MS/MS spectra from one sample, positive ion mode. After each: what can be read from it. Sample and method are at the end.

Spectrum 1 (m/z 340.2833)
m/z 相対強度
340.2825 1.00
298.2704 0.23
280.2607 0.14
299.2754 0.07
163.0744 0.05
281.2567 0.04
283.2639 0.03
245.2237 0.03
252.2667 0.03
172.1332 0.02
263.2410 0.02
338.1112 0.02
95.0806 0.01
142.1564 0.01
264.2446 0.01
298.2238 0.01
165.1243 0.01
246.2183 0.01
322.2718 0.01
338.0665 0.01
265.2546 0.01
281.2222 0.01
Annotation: Ion formula probably C20H38NO3+. It comes off at 6.7 min.

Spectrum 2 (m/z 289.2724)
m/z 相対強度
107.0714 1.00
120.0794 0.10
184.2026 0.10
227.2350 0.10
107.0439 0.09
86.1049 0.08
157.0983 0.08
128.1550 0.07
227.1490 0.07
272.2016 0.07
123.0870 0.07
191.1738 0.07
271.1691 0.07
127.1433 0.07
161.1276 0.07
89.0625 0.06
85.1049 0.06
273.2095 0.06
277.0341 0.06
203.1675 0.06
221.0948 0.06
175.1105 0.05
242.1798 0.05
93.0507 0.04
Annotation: Candidate ion formulas, none certain: C17H37O3+ (score 0.10, explains 31%). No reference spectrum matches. It comes off at 6.8 min.

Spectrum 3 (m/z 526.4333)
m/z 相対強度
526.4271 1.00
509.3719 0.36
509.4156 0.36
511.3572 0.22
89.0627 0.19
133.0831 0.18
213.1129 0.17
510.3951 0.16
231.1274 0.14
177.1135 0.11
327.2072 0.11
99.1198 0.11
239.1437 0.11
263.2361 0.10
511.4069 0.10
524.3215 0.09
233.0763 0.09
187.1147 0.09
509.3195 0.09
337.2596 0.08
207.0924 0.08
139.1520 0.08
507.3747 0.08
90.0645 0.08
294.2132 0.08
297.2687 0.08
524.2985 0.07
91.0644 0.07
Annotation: Ion formula probably C27H60NO8+. This scan alone may not settle the call. It comes off at 6.9 min.

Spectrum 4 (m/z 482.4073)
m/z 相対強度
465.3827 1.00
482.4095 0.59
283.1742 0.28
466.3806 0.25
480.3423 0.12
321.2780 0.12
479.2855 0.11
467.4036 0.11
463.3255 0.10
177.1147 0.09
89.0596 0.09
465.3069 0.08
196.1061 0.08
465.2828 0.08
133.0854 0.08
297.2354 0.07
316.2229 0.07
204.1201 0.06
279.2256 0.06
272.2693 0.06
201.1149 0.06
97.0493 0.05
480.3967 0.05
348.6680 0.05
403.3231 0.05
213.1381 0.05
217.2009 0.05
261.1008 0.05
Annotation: C25H56NO7+; most likely C25H52O7 as [M+NH4]+. No structure assigned. This scan alone may not settle the call. It comes off at 6.9 min.
Assigned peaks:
- 283.1742: C12H27O7+
- 465.3827: C25H53O7+
- 482.4095: precursor
Ranked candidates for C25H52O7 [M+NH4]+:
- CCCCCCCCCCCCCOCCOCCOCCOCCOCCOCCO (27%)
- CC(C)CCCCCCCCCCOCCOCCOCCOCCOCCOCCO (12%)
- none of these (61%)

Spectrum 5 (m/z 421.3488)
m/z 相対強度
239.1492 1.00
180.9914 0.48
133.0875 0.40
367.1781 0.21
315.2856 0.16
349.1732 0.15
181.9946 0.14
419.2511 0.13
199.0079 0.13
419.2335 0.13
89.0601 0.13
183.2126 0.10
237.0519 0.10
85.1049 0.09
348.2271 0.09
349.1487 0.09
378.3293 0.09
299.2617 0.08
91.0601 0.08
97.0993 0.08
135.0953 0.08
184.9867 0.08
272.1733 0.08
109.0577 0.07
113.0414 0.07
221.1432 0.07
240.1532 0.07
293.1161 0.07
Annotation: C23H49O6+; most likely C23H48O6 as [M+H]+. No structure assigned. This scan alone may not settle the call. It comes off at 6.9 min.
Assigned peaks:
- 183.2126: C13H27+
- 239.1492: C10H23O6+
Ranked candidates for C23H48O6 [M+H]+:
- 2-[2-[2-[2-(2-tridecoxyethoxy)ethoxy]ethoxy]ethoxy]ethanol, CCCCCCCCCCCCCOCCOCCOCCOCCOCCO (31%)
- CC(C)CCCCCCCCCCOCCOCCOCCOCCOCCO (3%)
- CCCCCCCCC(CCCC)OCCOCCOCCOCCOCCO (3%)
- CCCCCCCOCCOCCOCCOCCOCCOCCCCCC (3%)
- none of these (60%)

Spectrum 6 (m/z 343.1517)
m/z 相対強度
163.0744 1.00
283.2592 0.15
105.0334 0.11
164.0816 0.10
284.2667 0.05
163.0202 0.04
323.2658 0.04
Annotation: [M+H]+ of C20H22O5; best candidate, uncertain: Di(propylene glycol) dibenzoate, CC(COCC(C)OC(=O)c1ccccc1)OC(=O)c1ccccc1. This scan alone may not settle the call. It comes off at 6.9 min.
Assigned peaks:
- 105.0334: C7H5O+
- 163.0744: C10H11O2+
Ranked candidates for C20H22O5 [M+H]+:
- Di(propylene glycol) dibenzoate, CC(COCC(C)OC(=O)c1ccccc1)OC(=O)c1ccccc1 (59%)
- 2-(2-benzoyloxypropoxy)propyl benzoate, CC(COC(=O)c1ccccc1)OCC(C)OC(=O)c1ccccc1 (5%)
- 3-(2-benzoyloxypropoxy)propyl benzoate, CC(COCCCOC(=O)c1ccccc1)OC(=O)c1ccccc1 (3%)
- none of these (33%)

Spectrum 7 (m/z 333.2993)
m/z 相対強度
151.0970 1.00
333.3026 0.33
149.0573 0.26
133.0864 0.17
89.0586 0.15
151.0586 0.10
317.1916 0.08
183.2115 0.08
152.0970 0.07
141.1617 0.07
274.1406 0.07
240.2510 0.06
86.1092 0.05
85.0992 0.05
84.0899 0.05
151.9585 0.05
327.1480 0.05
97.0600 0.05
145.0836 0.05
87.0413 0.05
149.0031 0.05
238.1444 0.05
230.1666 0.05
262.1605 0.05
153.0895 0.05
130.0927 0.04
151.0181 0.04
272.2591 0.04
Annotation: C19H41O4+; most likely C19H40O4 as [M+H]+. No structure assigned. Likely class: Organooxygen compounds. It comes off at 6.9 min.
Assigned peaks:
- 151.0970: C6H15O4+
- 183.2115: C13H27+
- 333.3026: precursor
Ranked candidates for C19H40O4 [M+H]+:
- 2-[2-(2-tridecoxyethoxy)ethoxy]ethanol, CCCCCCCCCCCCCOCCOCCOCCO (44%)
- 2-[2-[2-(11-methyldodecoxy)ethoxy]ethoxy]ethanol, CC(C)CCCCCCCCCCOCCOCCOCCO (4%)
- 2-[2-(2-tridecan-6-yloxyethoxy)ethoxy]ethanol, CCCCCCCC(CCCCC)OCCOCCOCCO (3%)
- 1-[2-[2-(2-hexoxyethoxy)ethoxy]ethoxy]heptane, CCCCCCCOCCOCCOCCOCCCCCC (3%)
- 2-[2-(2-tridecan-5-yloxyethoxy)ethoxy]ethanol, CCCCCCCCC(CCCC)OCCOCCOCCO (3%)
- none of these (43%)

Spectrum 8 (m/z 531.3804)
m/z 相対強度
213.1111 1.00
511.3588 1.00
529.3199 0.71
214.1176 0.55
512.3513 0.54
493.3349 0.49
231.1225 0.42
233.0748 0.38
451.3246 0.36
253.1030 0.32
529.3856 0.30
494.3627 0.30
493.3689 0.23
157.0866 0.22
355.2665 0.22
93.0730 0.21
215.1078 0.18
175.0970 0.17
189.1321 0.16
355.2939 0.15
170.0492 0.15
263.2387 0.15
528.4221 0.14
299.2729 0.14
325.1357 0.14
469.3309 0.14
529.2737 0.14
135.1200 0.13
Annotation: Ion formula probably C27H56NaO8+. Another ion of the same compound would help confirm this. It comes off at 6.9 min.

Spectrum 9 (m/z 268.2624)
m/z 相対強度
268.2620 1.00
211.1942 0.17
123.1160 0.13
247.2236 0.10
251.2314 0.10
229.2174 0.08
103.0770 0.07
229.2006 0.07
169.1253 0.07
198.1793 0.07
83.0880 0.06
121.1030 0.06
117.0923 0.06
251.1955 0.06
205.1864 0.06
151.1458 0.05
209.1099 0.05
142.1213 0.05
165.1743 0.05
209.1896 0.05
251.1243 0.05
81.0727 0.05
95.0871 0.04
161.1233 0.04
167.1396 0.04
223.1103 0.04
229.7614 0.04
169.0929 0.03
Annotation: Ion formula probably C17H34NO+. It comes off at 6.9 min.

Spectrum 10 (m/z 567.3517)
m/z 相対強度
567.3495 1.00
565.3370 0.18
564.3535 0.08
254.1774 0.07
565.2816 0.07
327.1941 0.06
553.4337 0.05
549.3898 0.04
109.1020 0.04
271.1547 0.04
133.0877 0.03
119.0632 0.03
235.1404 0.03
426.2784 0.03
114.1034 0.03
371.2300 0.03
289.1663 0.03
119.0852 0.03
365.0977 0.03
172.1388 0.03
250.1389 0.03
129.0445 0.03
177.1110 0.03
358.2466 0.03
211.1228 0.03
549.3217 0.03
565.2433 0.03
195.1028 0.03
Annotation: Ion formula probably C29H52NaO9+. Another ion of the same compound would help confirm this. It comes off at 6.9 min.

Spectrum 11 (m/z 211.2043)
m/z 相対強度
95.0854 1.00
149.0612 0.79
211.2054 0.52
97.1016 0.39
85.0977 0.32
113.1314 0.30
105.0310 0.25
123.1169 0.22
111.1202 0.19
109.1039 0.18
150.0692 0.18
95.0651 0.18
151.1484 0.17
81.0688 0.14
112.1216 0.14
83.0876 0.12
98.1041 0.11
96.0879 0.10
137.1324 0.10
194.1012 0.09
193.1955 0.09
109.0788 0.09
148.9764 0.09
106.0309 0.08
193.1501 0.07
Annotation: Composition C14H27O+; not identified further. This scan alone may not settle the call. It comes off at 6.9 min.

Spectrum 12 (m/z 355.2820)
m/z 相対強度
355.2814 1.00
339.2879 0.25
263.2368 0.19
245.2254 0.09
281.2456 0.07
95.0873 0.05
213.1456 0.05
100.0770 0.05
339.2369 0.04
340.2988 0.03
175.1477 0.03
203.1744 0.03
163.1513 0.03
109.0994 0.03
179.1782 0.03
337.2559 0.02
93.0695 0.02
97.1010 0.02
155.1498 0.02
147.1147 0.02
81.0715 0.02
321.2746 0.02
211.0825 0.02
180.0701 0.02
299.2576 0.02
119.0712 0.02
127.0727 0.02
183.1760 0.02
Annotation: Ion formula probably C21H39O4+. It comes off at 7.0 min.

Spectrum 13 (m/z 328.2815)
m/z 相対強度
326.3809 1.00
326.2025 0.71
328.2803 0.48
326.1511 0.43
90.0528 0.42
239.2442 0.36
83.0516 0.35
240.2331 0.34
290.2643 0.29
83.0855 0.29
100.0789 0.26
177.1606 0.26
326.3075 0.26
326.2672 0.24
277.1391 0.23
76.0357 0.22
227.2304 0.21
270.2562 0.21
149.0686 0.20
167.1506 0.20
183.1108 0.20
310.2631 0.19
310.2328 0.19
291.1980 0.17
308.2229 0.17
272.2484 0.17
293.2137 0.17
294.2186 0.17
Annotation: Ion formula probably C19H38NO3+. This scan alone may not settle the call. Much of the strong signal is not assigned to this ion. It comes off at 7.0 min.

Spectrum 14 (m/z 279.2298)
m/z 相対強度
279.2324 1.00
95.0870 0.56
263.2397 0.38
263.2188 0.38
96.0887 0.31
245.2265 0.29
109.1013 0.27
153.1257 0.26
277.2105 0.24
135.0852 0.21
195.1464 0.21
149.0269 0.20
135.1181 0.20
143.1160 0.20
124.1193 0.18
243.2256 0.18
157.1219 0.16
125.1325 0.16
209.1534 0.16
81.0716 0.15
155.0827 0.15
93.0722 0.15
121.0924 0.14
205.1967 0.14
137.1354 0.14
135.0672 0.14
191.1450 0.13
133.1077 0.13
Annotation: Composition C18H31O2+; not identified further. This scan alone may not settle the call. Much of the strong signal is not assigned to this ion. It comes off at 7.0 min.

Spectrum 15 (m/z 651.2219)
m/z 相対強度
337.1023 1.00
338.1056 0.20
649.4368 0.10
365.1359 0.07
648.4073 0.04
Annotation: Composition C36H36NaO10+; not identified further. This scan alone may not settle the call. It comes off at 7.0 min.

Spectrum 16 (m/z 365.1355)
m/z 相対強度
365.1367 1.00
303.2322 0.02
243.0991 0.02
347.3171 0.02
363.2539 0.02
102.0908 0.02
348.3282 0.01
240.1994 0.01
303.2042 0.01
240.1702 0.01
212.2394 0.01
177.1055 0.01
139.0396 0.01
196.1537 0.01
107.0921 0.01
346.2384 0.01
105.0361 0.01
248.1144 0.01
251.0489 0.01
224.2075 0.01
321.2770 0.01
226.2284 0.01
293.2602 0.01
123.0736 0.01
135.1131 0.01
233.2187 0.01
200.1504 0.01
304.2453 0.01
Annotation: Ion formula probably C20H22NaO5+. Another ion of the same compound would help confirm this. It comes off at 7.0 min.

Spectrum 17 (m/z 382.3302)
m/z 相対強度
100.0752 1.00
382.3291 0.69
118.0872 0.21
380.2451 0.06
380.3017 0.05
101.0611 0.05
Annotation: A weak lead: FA 18:1 amide of valine, C23H43NO3, [M+H]+. It comes off at 7.1 min.
Assigned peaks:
- 100.0752: C5H10NO+
- 101.0611: C5H9O2+
- 118.0872: C5H12NO2+
- 382.3291: precursor

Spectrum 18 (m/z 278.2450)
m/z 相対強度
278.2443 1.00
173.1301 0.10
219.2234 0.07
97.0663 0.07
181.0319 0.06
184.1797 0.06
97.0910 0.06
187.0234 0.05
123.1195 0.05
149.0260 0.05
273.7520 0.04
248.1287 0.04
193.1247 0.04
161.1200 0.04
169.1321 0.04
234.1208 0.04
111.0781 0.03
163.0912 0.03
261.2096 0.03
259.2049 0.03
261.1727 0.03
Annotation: Ion formula probably C16H33NNaO+. Another ion of the same compound would help confirm this. It comes off at 7.1 min.

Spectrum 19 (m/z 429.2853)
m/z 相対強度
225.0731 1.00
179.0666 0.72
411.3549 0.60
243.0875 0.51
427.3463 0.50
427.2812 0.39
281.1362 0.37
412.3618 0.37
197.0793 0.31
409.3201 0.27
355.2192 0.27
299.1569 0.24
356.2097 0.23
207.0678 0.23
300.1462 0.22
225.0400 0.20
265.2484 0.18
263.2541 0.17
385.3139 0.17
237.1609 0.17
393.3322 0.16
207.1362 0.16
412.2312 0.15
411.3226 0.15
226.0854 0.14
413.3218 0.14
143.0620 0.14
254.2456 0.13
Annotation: Ion formula probably C23H41O7+. This scan alone may not settle the call. Much of the strong signal is not assigned to this ion. It comes off at 7.1 min.

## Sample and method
Organism: Homo sapiens
MS platform: maXis
Run details: clinical group: deceased; material: skin swab; method: reverse phase C18, positive ESI, maXis II; treatment: decomposition of donor body outdoors; extract: 80% methanol
Project: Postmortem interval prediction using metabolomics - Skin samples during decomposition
